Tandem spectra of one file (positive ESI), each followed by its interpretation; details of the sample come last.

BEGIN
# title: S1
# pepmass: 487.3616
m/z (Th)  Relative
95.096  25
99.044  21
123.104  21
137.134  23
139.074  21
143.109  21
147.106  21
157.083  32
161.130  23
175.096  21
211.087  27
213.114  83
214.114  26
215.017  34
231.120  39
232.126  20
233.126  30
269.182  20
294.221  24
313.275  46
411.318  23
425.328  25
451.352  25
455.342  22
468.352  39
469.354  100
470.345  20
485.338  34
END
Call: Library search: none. No confident formula. Losses from the precursor: H2O to 469.354. Small ions: 137.134 C10H17+. Retention time: 459 s.

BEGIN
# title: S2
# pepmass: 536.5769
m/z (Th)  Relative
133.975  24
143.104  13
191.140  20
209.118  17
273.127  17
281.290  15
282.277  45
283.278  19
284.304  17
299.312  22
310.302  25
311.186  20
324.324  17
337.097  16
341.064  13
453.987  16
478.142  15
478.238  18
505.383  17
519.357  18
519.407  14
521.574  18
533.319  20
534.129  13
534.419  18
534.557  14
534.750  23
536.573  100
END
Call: Tentative composition C36H74NO+. A better scan would help confirm this. Some main peaks are unassigned, so the spectrum may be mixed. Retention time: 539 s.

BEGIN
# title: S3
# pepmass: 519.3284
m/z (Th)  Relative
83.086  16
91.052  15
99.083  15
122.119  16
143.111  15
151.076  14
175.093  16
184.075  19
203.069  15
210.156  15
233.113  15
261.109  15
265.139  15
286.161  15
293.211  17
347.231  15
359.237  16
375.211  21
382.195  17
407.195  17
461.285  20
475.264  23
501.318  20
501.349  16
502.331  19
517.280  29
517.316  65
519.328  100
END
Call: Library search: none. No confident formula. Losses from the precursor: H2O to 501.318. Small ions: 83.086 C6H11+. Retention time: 317 s.

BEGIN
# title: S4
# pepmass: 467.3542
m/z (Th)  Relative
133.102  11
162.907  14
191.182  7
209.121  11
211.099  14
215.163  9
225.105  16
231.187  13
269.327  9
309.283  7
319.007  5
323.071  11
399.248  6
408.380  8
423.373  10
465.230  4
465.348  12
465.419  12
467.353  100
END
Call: Tentative composition C29H48NaO3+. This ion alone may not settle the call. Retention time: 499 s.

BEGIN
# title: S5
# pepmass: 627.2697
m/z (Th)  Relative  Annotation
111.080  7  C7H11O+
123.080  7  C8H11O+
149.127  7
213.111  14  C11H17O4+
217.143  7  C11H21O4+
219.131  10
223.066  7
223.095  9  C12H15O4+
227.061  7
227.129  15  C12H19O4+
228.130  8
245.069  7
253.075  8
365.177  9  C16H29O9+
383.146  8  C17H28KO7+
409.225  7  C22H33O7+
416.160  7
439.166  11
440.286  7
453.175  7  C17H34KO11+
457.172  12
471.194  14  C21H36KO9+
593.348  8
593.459  8
611.381  11
625.323  13
625.358  15
627.273  100  precursor
END
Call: Tentative composition C29H48KO12+. This ion alone may not settle the call. Estimated probability 0.74. Retention time: 302 s.

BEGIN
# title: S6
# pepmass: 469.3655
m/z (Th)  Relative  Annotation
107.090  24
109.101  23  C8H13+
147.123  24
149.132  29  C11H17+
161.130  29
173.130  33
175.150  29  C13H19+
187.147  43  C14H19+
189.163  30  C14H21+
191.187  29
201.165  25  C15H21+
202.169  26
203.180  100  C15H23+
207.172  36  C14H23O+
215.141  25  C15H19O+
217.195  23  C16H25+
247.182  25
253.160  32  C18H21O+
268.203  27
275.132  31
275.178  24
287.193  28
313.288  25  C23H37+
329.112  29
451.367  43
452.355  28
466.534  46
469.364  34  precursor
END
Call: Tentative composition C31H49O3+. Estimated probability 0.54. Retention time: 478 s.

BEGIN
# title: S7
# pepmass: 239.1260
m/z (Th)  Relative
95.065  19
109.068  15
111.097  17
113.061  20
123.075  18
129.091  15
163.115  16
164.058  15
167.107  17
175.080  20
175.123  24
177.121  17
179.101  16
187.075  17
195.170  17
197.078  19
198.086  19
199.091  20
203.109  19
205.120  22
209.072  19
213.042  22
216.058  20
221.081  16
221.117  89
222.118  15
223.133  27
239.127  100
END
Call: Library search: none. Formula candidates: C13H19O4+ 0.70. If right, neutral C13H18O4, [M+H]+. Under C13H19O4+: fragment formulas: 221.117 C13H17O3+, 203.109 C13H15O2+, 187.075 C12H11O2+, 167.107 C10H15O2+, 129.091 C7H13O2+, 113.061 C6H9O2+. Losses from the precursor: H2O to 221.117, C3H6 to 197.078. Retention time: 159 s.

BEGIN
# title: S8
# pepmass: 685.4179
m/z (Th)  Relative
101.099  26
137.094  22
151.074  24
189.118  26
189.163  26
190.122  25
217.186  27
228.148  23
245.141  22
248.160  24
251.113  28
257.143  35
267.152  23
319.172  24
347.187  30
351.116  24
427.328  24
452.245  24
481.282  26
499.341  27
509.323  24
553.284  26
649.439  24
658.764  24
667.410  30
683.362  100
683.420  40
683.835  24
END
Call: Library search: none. No confident formula. Losses from the precursor: H2O to 667.410, HCl to 649.439. Retention time: 342 s.

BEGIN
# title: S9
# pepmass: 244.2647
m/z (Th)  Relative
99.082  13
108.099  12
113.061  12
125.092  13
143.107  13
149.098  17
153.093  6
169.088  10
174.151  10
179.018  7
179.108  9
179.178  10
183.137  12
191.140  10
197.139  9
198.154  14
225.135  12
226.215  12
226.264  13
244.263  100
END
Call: Tentative composition C15H34NO+. A better scan would help confirm this. Some main peaks are unassigned, so the spectrum may be mixed. Retention time: 298 s.

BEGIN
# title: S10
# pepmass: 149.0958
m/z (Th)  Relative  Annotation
93.058  24
95.048  21  C6H7O+ loss of C4H6
107.050  100  C7H7O+ loss of C3H6
149.095  34  precursor
END
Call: Likely formula C10H12O ([M+H]+, ion C10H13O+). Estimated probability 0.87. Retention time: 170 s.

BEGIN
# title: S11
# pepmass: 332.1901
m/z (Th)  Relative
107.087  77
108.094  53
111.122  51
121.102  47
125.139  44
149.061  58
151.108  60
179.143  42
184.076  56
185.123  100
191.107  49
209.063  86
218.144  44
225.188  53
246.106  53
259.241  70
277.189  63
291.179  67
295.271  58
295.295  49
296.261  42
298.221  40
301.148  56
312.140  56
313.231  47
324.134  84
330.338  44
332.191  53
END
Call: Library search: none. No confident formula. Losses from the precursor: CH5N to 301.148. Small ions: 121.102 C9H13+, 107.087 C8H11+. Retention time: 348 s.

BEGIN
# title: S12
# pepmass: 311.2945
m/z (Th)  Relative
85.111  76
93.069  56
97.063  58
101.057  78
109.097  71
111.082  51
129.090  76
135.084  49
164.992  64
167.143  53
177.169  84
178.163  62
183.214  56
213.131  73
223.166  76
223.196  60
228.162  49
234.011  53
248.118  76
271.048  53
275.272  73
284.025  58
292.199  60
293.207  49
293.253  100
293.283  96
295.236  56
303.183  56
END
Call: Tentative composition C20H39O2+. Some main peaks are unassigned, so the spectrum may be mixed. Retention time: 418 s.

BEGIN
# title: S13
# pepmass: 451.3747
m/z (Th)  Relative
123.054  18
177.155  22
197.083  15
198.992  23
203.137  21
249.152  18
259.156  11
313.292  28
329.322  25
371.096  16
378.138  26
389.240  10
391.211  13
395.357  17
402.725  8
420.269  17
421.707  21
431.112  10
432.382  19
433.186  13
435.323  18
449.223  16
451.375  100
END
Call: Composition C26H52NaO4+; not identified further. This ion alone may not settle the call. Some main peaks are unassigned, so the spectrum may be mixed. Retention time: 504 s.

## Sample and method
Acquired on: maXis
Method: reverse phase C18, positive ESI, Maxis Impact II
Run type: blank
Project: Lululemon clothes study
